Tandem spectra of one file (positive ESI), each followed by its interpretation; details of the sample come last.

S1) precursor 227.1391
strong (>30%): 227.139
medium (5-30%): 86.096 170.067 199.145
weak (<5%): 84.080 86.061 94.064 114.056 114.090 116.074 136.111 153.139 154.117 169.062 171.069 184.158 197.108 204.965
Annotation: Likely formula C11H18N2O3 ([M+H]+, ion C11H19N2O3+). A better scan would help confirm this. Estimated probability 0.72. Eluted at 1.6 min.
Possible structures for C11H18N2O3 [M+H]+ (probability): cyclo(L-Leu-L-4-Hyp), CC(C)CC1NC(=O)C2CC(O)CN2C1=O, p=10%; cyclo(2-Hydroxy-Pro-Leu), CC(C)CC1NC(=O)C2(O)CCCN2C1=O, p=5%; something else, p=85%
Assigned peaks: 227.139 = C11H19N2O3+ precursor; 170.067 = C7H10N2O3+•; 153.139 = C9H17N2+ loss of C2H2O3; 136.111 = C9H14N+ loss of C2H5NO3; 94.064 = C6H8N+ loss of C5H11NO3; 86.096 = C5H12N+ loss of C6H7NO3; 86.061 = C4H8NO+ loss of C7H11NO2; 84.080 = C5H10N+ loss of C6H9NO3

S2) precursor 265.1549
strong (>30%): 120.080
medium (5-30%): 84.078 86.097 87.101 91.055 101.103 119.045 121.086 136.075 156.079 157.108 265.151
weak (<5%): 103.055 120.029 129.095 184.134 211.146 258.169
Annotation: Tentatively Phenylalanylvaline, CC(C)C(NC(=O)C(N)Cc1ccccc1)C(=O)O or a related isomer (C14H20N2O3, [M+H]+). Likely class: Carboxylic acids and derivatives. Estimated probability 0.58. Eluted at 1.3 min.
Possible structures for C14H20N2O3 [M+H]+ (probability): Phenylalanylvaline, CC(C)C(NC(=O)C(N)Cc1ccccc1)C(=O)O, p=22%; something else, p=78%
Assigned peaks: 265.151 = C14H21N2O3+ precursor; 156.079 = C11H10N+ loss of C3H11NO3; 136.075 = C8H10NO+ loss of C6H11NO2; 119.045 = C3H7N2O3+ loss of C11H14

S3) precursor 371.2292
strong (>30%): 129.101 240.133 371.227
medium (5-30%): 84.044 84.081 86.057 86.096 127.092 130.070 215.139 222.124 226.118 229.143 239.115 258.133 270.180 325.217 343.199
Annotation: Ion formula probably C17H31N4O5+. A better scan would help confirm this. Estimated probability 0.84. Eluted at 1.7 min.
Assigned peaks: 371.227 = C17H31N4O5+ precursor; 270.180 = C13H24N3O3+ loss of C4H7NO2; 258.133 = C12H20NO5+ loss of C5H11N3; 240.133 = C11H18N3O3+ loss of C6H13NO2; 229.143 = C12H21O4+ loss of C5H10N4O; 226.118 = C10H16N3O3+ loss of C7H15NO2; 222.124 = C11H16N3O2+ loss of C6H15NO3; 129.101 = C6H13N2O+; 86.096 = C5H12N+; 84.081 = C5H10N+; 84.044 = C4H6NO+

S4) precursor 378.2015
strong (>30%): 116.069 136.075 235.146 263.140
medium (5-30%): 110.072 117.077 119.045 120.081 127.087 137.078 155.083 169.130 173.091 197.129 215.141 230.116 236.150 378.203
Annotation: Tentatively Tyr-Val-Pro, CC(C)C(NC(=O)C(N)Cc1ccc(O)cc1)C(=O)N1CCCC1C(=O)O or a related isomer (C19H27N3O5, [M+H]+). Likely class: Carboxylic acids and derivatives. A better scan would help confirm this. Estimated probability 0.52. Eluted at 1.4 min.
Possible structures for C19H27N3O5 [M+H]+ (probability): Val-Tyr-Pro, CC(C)C(N)C(=O)NC(Cc1ccc(O)cc1)C(=O)N1CCCC1C(=O)O, p=25%; Tyr-Val-Pro, CC(C)C(NC(=O)C(N)Cc1ccc(O)cc1)C(=O)N1CCCC1C(=O)O, p=18%; something else, p=57%
Assigned peaks: 378.203 = C19H28N3O5+ precursor; 263.140 = C17H17N3+•; 230.116 = C14H16NO2+ loss of C5H12N2O3; 215.141 = C15H19O+ loss of C4H9N3O4; 173.091 = C7H13N2O3+; 136.075 = C8H10NO+; 127.087 = C6H11N2O+; 119.045 = C3H7N2O3+; 110.072 = C5H8N3+

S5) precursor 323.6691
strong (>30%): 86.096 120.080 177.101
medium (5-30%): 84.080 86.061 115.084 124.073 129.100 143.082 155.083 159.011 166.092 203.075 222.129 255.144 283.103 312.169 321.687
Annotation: Small ions: 86.096 C5H12N+, 84.080 C5H10N+. Eluted at 1.4 min.

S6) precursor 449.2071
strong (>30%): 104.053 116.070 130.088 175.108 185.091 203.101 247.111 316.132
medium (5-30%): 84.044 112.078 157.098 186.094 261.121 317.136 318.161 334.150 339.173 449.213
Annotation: Composition C18H33N4O7S+; not identified further. Likely class: Carboxylic acids and derivatives. Estimated probability 1.00. Eluted at 1.6 min.
Assigned peaks: 339.173 = C17H27N2O3S+ loss of CH6N2O4; 334.150 = C17H22N2O5+•; 318.161 = C17H24N3OS+ loss of CH9NO6; 247.111 = C10H19N2O3S+; 185.091 = C8H13N2O3+; 175.108 = C7H15N2O3+; 116.070 = C5H10NO2+; 104.053 = C4H10NS+; 84.044 = C4H6NO+

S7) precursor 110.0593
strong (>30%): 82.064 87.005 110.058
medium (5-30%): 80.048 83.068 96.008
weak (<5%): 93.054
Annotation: Neutral losses: CO to 82.064. Eluted at 1.2 min.

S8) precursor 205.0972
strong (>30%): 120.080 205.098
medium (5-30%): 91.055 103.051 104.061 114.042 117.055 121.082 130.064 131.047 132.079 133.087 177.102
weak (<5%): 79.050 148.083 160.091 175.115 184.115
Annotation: Likely formula C11H12N2O2 ([M+H]+, ion C11H13N2O2+). A better scan would help confirm this. Estimated probability 0.92. Eluted at 1.3 min.
Possible structures for C11H12N2O2 [M+H]+ (probability): O=C1CNC(=O)C(Cc2ccccc2)N1, p=38%; 5-benzyl-1,3-diazinane-4,6-dione, O=C1NCNC(=O)C1Cc1ccccc1, p=3%; something else, p=59%
Assigned peaks: 205.098 = C11H13N2O2+ precursor; 177.102 = C10H13N2O+ loss of CO; 130.064 = C9H8N+ loss of C2H5NO2

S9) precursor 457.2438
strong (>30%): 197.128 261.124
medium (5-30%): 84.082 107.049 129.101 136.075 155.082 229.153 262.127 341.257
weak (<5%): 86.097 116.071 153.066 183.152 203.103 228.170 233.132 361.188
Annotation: Composition C24H33N4O5+; not identified further. Eluted at 1.5 min.

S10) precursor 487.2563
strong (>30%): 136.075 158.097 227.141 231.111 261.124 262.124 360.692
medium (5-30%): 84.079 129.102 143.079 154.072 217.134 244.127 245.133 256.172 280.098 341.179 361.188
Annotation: Small ions: 136.075 C8H10NO+, 129.102 C6H13N2O+. Eluted at 1.6 min.

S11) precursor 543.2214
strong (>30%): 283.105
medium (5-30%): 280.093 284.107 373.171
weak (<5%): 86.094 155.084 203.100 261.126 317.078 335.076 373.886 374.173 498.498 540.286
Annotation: Composition C28H32N4NaO6+; not identified further. Eluted at 1.4 min.

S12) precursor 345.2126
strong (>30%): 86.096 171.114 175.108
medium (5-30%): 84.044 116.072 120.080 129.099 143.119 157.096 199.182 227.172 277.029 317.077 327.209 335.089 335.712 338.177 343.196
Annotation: Ion formula probably C15H29N4O5+. A better scan would help confirm this. Eluted at 1.3 min.

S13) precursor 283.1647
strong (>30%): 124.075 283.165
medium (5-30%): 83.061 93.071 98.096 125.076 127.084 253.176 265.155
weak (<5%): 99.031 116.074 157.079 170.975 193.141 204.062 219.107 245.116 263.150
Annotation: Ion formula probably C14H23N2O4+. Likely class: Carboxylic acids and derivatives. Estimated probability 0.61. Eluted at 1.3 min.
Assigned peaks: 124.075 = C7H10NO+ loss of C7H13NO3; 98.096 = C6H12N+ loss of C8H11NO4; 83.061 = C4H7N2+

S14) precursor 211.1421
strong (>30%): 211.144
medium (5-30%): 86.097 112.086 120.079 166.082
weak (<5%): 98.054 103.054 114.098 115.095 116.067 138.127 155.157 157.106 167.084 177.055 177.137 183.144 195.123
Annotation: Small ions: 138.127 C9H16N+. Eluted at 1.3 min.

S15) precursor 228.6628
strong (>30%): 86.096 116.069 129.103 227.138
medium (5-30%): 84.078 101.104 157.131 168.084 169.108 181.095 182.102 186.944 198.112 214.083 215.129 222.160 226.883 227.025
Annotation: No confident match or formula. Eluted at 1.5 min.

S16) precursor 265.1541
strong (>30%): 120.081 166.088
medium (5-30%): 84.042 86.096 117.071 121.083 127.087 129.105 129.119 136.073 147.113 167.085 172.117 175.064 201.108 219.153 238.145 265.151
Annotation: Ion formula probably C14H21N2O3+. Some main peaks are unassigned, so the spectrum may be mixed. Eluted at 1.7 min.

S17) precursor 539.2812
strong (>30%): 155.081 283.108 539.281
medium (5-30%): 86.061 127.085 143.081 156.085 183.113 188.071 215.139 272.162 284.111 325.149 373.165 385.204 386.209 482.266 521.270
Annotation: Likely formula C24H38N6O8 ([M+H]+, ion C24H39N6O8+). Likely class: Polypeptides. A better scan would help confirm this. Estimated probability 0.85. Eluted at 1.4 min.
Possible structures for C24H38N6O8 [M+H]+ (probability): CC(C)C(NC(=O)C1CCCN1C(=O)CNC(=O)C1CC(O)CN1C(=O)C1CCCN1C(=O)CN)C(=O)O (in silico), p=16%; something else, p=84%
Assigned peaks: 539.281 = C24H39N6O8+ precursor; 521.270 = C24H37N6O7+ loss of H2O; 325.149 = C14H21N4O5+; 283.108 = C19H13N3+•; 183.113 = C9H15N2O2+; 155.081 = C7H11N2O2+; 143.081 = C6H11N2O2+; 127.085 = C6H11N2O+

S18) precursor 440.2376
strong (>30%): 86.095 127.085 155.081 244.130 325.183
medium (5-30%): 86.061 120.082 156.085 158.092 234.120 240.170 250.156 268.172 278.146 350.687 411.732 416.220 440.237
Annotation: Small ions: 155.081 C7H11N2O2+. Eluted at 1.4 min.

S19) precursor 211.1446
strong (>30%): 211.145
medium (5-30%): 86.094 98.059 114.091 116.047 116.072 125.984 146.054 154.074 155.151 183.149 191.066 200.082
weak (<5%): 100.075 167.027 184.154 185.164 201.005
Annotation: Neutral losses: CO to 183.149. Small ions: 114.091 C6H12NO+, 100.075 C5H10NO+, 98.059 C5H8NO+. Eluted at 1.6 min.

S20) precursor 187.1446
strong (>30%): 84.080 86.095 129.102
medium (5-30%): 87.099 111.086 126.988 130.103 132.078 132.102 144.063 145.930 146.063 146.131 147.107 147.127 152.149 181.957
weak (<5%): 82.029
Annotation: Likely formula C9H18N2O2 ([M+H]+, ion C9H19N2O2+). A better scan would help confirm this. Estimated probability 0.76. Eluted at 1.2 min.
Assigned peaks: 132.102 = C6H14NO2+ loss of C3H5N; 129.102 = C6H13N2O+ loss of C3H6O; 86.095 = C5H12N+ loss of C4H7NO2; 84.080 = C5H10N+ loss of C4H9NO2; 82.029 = C4H4NO+ loss of C5H15NO

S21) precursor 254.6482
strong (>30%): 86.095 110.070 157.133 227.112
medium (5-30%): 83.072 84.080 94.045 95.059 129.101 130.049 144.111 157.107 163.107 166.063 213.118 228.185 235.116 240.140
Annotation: No annotation. Eluted at 1.3 min.

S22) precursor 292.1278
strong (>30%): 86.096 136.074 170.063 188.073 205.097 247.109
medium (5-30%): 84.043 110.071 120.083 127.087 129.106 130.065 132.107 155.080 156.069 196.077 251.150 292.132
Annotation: Ion formula probably C14H18N3O4+. A better scan would help confirm this. Eluted at 1.2 min.

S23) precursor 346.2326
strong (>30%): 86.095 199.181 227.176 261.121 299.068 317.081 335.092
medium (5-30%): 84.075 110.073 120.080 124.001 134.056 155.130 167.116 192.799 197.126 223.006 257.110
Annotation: Ion formula probably C16H32N3O5+. A better scan would help confirm this. Some main peaks are unassigned, so the spectrum may be mixed. Eluted at 1.6 min.

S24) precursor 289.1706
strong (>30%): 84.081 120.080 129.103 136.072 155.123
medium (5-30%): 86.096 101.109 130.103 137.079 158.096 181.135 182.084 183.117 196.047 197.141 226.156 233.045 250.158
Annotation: Small ions: 158.096 C11H12N+, 86.096 C5H12N+, 84.081 C5H10N+. Eluted at 1.5 min.

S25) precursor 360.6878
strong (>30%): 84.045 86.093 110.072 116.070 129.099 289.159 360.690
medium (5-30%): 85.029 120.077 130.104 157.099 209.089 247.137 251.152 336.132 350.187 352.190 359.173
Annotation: Small ions: 116.070 C5H10NO2+, 85.029 C4H5O2+, 84.045 C4H6NO+. Eluted at 1.2 min.

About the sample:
Source given for the study: Homo sapiens
Mass spectrometer: maXis
Sample: medium: brain heart infusion broth; setting: anaerobic; method: C18 reverse phase, positive ESI, maXis Impact HD; extract: SPE, 100% methanol elution; strain: Fusobacterium sp. CM22; material: culture supernatant
Dataset: HMP cultures full set
Tags: bacteria, cultures, gut
Accession: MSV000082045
